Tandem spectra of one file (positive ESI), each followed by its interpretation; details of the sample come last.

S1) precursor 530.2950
mass:70.065 I:0.232 id:C4H8N+
mass:120.080 I:0.078 id:C8H10N+
mass:127.086 I:0.136 id:C6H11N2O+
mass:155.081 I:0.334 id:C7H11N2O2+
mass:183.149 I:0.022
mass:217.133 I:0.050 id:C13H17N2O+
mass:229.154 I:1.000 id:C11H21N2O3+
mass:230.157 I:0.065
mass:245.128 I:0.045 id:C14H17N2O2+
mass:274.155 I:0.033
mass:284.138 I:0.042 id:C16H18N3O2+
mass:302.149 I:0.048 id:C16H20N3O3+
mass:376.222 I:0.031
Annotation: [M+H]+ of C27H39N5O6; a weak lead is CCC(C)C(NC(=O)C1CCCN1C(=O)C(Cc1ccccc1)NC(=O)C1CCCN1C(=O)CN)C(=O)O or something close to it. Class: Polypeptides. (p = 0.53). Retention 356 s.
Candidates for C27H39N5O6 [M+H]+, with the chance of each: CCC(C)C(NC(=O)C1CCCN1C(=O)C(Cc1ccccc1)NC(=O)C1CCCN1C(=O)CN)C(=O)O 0.31 | CC(C)CC(NC(=O)C1CCCN1C(=O)C(Cc1ccccc1)NC(=O)C1CCCN1C(=O)CN)C(=O)O 0.21 | none of these 0.48

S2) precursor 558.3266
mass:70.065 I:0.205 id:C4H8N+
mass:72.081 I:0.030
mass:86.096 I:0.022
mass:89.059 I:0.033
mass:90.976 I:0.030
mass:126.054 I:0.037
mass:142.122 I:0.023
mass:171.149 I:0.048 id:C9H19N2O+
mass:195.112 I:0.053 id:C10H15N2O2+
mass:199.144 I:0.042 id:C10H19N2O2+
mass:232.928 I:0.032
mass:263.138 I:0.539 id:C14H19N2O3+
mass:264.142 I:0.045
mass:346.908 I:0.023
mass:360.191 I:1.000 id:C19H26N3O4+
mass:361.194 I:0.121
Annotation: [M+H]+ of C29H43N5O6; a weak lead is CC(C)C(N)C(=O)NC(C(=O)N1CCCC1C(=O)N1CCCC1C(=O)NC(Cc1ccccc1)C(=O)O)C(C)C or something close to it. Class: Polypeptides. (p = 0.53). Retention 357 s.
Candidates for C29H43N5O6 [M+H]+, with the chance of each: CC(C)C(N)C(=O)NC(C(=O)N1CCCC1C(=O)N1CCCC1C(=O)NC(Cc1ccccc1)C(=O)O)C(C)C 0.46 | none of these 0.54

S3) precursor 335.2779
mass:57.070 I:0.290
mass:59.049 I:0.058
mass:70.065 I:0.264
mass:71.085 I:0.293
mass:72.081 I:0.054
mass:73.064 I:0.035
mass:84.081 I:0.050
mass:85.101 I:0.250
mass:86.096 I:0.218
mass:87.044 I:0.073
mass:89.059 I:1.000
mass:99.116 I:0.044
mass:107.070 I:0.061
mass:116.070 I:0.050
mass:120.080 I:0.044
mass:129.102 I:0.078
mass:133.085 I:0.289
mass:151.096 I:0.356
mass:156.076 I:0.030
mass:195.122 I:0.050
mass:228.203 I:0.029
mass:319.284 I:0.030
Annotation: By mass alone: 151.096 C6H15O4+, 133.085 C6H13O3+, 129.102 C6H13N2O+, 116.070 C5H10NO2+, 107.070 C4H11O3+, 89.059 C4H9O2+, 87.044 C4H7O2+, 86.096 C5H12N+, 85.101 C6H13+, 84.081 C5H10N+, 72.081 C4H10N+, 71.085 C5H11+, 70.065 C4H8N+, 59.049 C3H7O+, 57.070 C4H9+. Formula: undetermined. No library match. Retention 345 s.

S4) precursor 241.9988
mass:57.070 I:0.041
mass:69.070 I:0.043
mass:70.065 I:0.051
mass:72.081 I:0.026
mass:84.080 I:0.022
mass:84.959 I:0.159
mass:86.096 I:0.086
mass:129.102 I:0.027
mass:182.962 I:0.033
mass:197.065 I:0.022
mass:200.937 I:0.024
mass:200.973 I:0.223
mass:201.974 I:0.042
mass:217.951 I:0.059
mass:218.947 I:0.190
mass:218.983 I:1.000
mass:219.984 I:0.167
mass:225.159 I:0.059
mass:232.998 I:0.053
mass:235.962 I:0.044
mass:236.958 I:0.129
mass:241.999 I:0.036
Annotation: Reads as inorganic or metal-containing ion. (p = 0.80). Retention 355 s.

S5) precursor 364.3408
mass:57.070 I:0.308 id:C4H9+
mass:59.049 I:0.167 id:C3H7O+
mass:70.065 I:0.185
mass:71.085 I:0.292 id:C5H11+
mass:72.080 I:0.078
mass:74.096 I:0.222
mass:84.960 I:0.050
mass:85.101 I:0.172 id:C6H13+
mass:86.096 I:0.137
mass:87.044 I:0.446 id:C4H7O2+
mass:89.059 I:1.000
mass:90.976 I:0.083
mass:101.059 I:0.054 id:C5H9O2+
mass:107.070 I:0.078 id:C4H11O3+
mass:133.085 I:0.350
mass:151.096 I:0.549 id:C6H15O4+
mass:214.917 I:0.059
mass:216.950 I:0.134
mass:232.928 I:0.150
mass:234.960 I:0.096
mass:250.938 I:0.067
mass:319.284 I:0.072 id:C18H39O4+
Annotation: Best ion formula, uncertain: C20H46NO4+. (p = 0.83). Retention 362 s.

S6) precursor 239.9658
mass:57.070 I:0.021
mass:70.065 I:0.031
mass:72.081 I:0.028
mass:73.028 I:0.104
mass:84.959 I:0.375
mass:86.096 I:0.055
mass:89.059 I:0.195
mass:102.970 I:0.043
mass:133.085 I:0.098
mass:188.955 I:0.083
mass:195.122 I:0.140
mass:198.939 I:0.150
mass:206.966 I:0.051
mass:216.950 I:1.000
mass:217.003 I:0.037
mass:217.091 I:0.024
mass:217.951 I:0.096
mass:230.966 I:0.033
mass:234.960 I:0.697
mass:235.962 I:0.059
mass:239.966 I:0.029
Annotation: Reads as calcium adduct ion (CaC3H6NO9+). (p = 0.56). Retention 357 s.

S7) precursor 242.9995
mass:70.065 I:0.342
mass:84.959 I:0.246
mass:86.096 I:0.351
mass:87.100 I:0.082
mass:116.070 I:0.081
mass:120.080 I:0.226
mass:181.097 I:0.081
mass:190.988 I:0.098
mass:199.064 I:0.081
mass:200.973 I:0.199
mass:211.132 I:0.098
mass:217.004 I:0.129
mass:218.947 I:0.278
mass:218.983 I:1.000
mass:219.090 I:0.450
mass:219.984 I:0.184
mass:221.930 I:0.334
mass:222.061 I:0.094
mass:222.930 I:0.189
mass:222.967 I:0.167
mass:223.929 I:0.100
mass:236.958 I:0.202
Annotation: Formula: undetermined. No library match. Retention 359 s.

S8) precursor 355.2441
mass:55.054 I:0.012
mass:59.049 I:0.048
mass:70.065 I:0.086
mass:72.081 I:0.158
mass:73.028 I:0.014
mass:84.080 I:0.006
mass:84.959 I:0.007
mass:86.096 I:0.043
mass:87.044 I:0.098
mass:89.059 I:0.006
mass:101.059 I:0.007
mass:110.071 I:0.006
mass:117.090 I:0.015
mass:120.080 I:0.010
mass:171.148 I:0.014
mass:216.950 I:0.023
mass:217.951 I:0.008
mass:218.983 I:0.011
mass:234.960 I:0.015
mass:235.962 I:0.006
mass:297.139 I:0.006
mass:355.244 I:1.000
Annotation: By mass alone: 171.148 C9H19N2O+, 120.080 C8H10N+, 117.090 C6H13O2+, 87.044 C4H7O2+, 86.096 C5H12N+, 73.028 C3H5O2+, 72.081 C4H10N+, 70.065 C4H8N+, 59.049 C3H7O+, 55.054 C4H7+. Formula candidates: C16H31N6O3+, score 0.09. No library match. Retention 355 s.

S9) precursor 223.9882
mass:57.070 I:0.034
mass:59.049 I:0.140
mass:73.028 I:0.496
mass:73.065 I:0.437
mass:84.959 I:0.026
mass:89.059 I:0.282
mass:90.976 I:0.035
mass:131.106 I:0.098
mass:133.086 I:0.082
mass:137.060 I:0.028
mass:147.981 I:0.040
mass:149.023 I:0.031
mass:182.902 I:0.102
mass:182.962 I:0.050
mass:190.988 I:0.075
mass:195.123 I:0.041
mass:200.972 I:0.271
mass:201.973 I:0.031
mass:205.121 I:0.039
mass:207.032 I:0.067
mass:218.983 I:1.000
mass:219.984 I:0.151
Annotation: Formula: undetermined. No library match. Retention 360 s.

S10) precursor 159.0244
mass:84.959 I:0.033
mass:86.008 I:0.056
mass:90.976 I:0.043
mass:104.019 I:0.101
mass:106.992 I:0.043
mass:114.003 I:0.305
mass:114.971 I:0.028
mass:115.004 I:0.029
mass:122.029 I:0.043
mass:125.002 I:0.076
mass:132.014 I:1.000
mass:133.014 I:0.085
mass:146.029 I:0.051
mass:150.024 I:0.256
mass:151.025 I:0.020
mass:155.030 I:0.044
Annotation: Losses from the precursor: HCN to 132.014, CH3NO to 114.003. Formula: undetermined. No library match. Retention 356 s.

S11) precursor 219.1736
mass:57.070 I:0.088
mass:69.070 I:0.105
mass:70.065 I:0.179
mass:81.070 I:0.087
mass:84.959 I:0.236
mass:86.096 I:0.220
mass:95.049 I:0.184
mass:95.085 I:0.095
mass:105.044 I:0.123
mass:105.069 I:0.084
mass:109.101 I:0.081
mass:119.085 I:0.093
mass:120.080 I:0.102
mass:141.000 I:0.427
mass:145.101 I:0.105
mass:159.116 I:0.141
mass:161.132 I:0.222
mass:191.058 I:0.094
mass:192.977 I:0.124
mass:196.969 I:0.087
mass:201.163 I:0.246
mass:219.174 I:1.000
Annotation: Losses from the precursor: H2O to 201.163. By mass alone: 161.132 C12H17+, 159.116 C12H15+, 145.101 C11H13+, 119.085 C9H11+, 109.101 C8H13+, 105.069 C8H9+, 95.085 C7H11+, 95.049 C6H7O+, 81.070 C6H9+, 69.070 C5H9+, 57.070 C4H9+. Formula: undetermined. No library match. Retention 350 s.

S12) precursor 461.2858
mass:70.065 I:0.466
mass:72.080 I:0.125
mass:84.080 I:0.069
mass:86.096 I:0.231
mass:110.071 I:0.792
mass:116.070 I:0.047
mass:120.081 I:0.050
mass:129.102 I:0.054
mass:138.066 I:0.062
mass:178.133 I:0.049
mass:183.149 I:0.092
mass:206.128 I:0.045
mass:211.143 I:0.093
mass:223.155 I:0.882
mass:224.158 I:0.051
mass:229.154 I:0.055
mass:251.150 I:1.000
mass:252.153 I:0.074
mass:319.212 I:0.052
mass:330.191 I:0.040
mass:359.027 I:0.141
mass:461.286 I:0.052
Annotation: By mass alone: 138.066 C6H8N3O+, 129.102 C6H13N2O+, 110.071 C5H8N3+, 86.096 C5H12N+, 84.080 C5H10N+, 72.080 C4H10N+, 70.065 C4H8N+. Formula: undetermined. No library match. Retention 346 s.

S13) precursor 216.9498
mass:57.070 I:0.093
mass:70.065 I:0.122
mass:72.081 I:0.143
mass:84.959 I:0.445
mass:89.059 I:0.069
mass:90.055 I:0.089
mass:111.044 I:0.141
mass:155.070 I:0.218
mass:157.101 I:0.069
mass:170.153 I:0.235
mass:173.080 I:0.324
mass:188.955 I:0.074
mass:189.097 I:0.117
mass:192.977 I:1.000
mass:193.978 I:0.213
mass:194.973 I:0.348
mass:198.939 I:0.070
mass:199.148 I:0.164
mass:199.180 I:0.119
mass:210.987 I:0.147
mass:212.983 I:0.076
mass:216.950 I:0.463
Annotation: Formula: undetermined. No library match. Retention 356 s.

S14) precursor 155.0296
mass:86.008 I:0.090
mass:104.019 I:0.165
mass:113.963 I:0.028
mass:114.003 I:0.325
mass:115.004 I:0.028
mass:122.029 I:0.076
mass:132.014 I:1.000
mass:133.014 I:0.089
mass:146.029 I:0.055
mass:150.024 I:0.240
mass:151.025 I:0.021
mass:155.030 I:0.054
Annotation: Reads as magnesium adduct ion (MgC4H7N2O3+). A better scan would help confirm this. (p = 0.72). Retention 356 s.

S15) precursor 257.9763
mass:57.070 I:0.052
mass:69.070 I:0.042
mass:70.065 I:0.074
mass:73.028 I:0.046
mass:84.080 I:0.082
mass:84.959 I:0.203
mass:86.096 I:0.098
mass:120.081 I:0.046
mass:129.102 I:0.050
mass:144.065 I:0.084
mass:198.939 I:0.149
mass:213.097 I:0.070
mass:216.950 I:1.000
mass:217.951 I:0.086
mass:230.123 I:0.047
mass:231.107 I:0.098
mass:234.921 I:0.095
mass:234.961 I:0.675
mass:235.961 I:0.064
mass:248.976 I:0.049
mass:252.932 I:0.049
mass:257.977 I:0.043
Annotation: By mass alone: 57.070 C4H9+. Formula: undetermined. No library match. Retention 358 s.

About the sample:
Organism or sample type: Archangium primigenium
Mass spectrometer: Orbitrap Fusion
Sample metadata: method: Orbitrap Fusion
Project: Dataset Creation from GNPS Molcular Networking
